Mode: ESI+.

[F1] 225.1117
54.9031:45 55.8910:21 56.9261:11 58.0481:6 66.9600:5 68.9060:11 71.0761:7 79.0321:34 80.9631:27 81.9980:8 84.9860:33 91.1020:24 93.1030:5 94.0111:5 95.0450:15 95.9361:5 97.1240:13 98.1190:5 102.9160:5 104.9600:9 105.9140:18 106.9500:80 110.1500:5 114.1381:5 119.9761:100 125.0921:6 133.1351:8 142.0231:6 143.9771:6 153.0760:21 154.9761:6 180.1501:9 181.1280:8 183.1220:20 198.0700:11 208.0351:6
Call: Ion formula probably C12H17O4+. This scan alone may not settle the call. Some main peaks are unassigned, so the spectrum may be mixed. Eluted at 27.4 min.

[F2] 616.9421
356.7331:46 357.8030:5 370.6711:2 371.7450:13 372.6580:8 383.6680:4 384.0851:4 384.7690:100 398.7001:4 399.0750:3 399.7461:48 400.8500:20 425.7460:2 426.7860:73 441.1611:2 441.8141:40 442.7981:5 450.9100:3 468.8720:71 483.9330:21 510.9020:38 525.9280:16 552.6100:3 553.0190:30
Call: Reads as inorganic or metal-containing ion. Eluted at 27.4 min.

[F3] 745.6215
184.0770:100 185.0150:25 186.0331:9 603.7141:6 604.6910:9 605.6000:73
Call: Ion formula probably C42H86N2O6P+. Eluted at 27.4 min.

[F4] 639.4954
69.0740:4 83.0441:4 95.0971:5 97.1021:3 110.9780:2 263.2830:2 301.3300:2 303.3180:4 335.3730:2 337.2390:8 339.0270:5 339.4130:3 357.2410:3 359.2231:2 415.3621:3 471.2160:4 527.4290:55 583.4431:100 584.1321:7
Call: Composition C39H68NaO5+; not identified further. Another ion of the same compound would help confirm this. Eluted at 27.4 min.

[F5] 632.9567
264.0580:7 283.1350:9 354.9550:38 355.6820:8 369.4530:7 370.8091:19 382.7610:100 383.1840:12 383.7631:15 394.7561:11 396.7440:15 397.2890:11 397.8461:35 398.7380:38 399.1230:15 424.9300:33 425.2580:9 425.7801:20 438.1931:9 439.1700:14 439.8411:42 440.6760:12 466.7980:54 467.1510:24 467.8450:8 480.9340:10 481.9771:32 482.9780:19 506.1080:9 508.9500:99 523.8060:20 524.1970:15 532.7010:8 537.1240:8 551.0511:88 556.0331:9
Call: Reads as inorganic or metal-containing ion. Eluted at 27.4 min.

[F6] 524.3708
86.1060:5 104.0660:70 184.0891:100 258.1040:3 341.3030:4[C21H41O3+] 506.4301:16
Call: Ion formula probably C26H55NO7P+. Eluted at 27.4 min.

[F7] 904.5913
86.0730:15 134.9830:10[C3H4O4P+] 184.0421:58 185.0200:9[C4H10O6P+] 239.8750:6 240.9370:8[C4H2O10P+] 247.1751:7 262.1721:6 264.1930:7 269.9110:7 275.7990:7 280.1710:6 289.1470:6 301.0200:8 304.1270:9 340.9750:8 341.3140:14 353.2231:7[C20H34O3P+] 376.9751:6 448.1710:7[C19H31NO9P+] 527.1100:6 556.5250:6 562.6580:10 595.6010:11[C39H79O3+] 608.2470:5[C26H43NO13P+] 627.5820:100[C39H80O3P+] 628.1800:6 630.2160:6 631.5870:12[C38H79O6+] 738.2861:8 746.4451:7 768.8840:7 787.5750:5 844.5890:5 866.8640:8 869.5930:8
Call: A weak lead: PI 38:4, C47H83O13P, [M+NH4]+. Eluted at 27.4 min.

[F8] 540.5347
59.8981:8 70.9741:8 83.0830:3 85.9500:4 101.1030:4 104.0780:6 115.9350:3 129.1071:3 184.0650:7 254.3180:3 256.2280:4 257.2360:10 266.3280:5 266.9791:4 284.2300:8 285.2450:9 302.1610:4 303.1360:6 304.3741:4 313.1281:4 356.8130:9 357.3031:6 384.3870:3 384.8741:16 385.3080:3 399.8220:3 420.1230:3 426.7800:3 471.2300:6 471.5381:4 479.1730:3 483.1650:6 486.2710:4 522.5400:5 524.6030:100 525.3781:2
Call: Ion formula probably C34H70NO3+. Some main peaks are unassigned, so the spectrum may be mixed. Eluted at 27.4 min.

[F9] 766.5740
69.0310:2 81.0780:2 86.1060:11 95.0711:3 97.1140:3 120.9700:7 146.9621:20 163.9570:13 184.1250:100 279.2580:11 561.5430:7 583.5590:9 603.6620:14 625.5891:30[C43H77O2+] 707.6500:48 723.5140:10
Call: A weak lead: PC 36:3, C44H82NO8P, [M+H-H2O]+. Eluted at 27.4 min.

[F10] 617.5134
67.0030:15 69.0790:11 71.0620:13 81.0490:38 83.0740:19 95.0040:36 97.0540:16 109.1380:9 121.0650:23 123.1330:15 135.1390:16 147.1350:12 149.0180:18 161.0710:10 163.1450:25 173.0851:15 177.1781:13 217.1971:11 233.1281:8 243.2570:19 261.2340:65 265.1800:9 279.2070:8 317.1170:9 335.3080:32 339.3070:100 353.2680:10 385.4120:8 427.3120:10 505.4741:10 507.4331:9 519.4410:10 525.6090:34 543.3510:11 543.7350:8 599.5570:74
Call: Ion formula probably C39H69O5+. Eluted at 27.4 min.

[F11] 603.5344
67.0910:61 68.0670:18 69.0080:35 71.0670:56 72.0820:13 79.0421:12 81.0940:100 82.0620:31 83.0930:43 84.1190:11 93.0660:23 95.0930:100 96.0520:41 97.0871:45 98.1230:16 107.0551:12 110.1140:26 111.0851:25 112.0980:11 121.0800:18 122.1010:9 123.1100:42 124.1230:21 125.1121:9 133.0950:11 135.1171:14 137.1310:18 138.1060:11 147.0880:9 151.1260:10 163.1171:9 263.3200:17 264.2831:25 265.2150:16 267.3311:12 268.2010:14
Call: Ion formula probably C39H71O4+. Some main peaks are unassigned, so the spectrum may be mixed. Eluted at 27.4 min.

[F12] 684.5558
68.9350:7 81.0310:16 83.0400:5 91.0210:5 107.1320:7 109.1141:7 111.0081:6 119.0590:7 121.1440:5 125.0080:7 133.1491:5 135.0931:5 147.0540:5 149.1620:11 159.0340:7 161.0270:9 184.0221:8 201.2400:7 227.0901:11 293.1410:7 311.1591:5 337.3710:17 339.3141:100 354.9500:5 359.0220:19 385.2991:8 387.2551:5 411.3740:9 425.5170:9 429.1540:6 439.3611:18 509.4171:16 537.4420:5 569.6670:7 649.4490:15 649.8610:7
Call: Ion formula probably C43H74NO5+. This scan alone may not settle the call. Eluted at 27.4 min.

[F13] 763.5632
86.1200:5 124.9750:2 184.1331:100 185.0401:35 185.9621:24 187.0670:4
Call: Ion formula probably C45H80O7P+. Another ion of the same compound would help confirm this. Some main peaks are unassigned, so the spectrum may be mixed. Eluted at 27.4 min.

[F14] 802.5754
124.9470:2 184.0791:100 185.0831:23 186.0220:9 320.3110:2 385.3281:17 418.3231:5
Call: Ion formula probably C47H81NO7P+. This scan alone may not settle the call. Some main peaks are unassigned, so the spectrum may be mixed. Eluted at 27.4 min.

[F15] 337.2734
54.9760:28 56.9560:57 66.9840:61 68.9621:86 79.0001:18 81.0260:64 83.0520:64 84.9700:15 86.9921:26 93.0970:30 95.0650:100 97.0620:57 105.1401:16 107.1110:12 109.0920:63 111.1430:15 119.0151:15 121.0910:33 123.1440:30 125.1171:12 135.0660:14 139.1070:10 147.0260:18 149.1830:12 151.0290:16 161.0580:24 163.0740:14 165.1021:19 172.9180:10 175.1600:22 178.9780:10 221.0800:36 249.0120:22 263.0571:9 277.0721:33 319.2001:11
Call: Formula: undetermined. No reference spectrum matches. Eluted at 27.4 min.

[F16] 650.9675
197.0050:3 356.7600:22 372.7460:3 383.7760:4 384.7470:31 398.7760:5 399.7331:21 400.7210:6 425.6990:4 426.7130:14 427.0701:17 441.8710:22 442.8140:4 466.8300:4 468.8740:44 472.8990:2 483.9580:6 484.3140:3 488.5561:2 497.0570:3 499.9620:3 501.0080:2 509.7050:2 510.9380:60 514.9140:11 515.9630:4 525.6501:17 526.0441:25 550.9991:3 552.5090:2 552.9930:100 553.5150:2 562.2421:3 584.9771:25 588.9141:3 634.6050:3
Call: Reads as inorganic or metal-containing ion. Eluted at 27.4 min.

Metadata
Species: Homo sapiens
Mass spectrometer: Orbitrap Eclipse
This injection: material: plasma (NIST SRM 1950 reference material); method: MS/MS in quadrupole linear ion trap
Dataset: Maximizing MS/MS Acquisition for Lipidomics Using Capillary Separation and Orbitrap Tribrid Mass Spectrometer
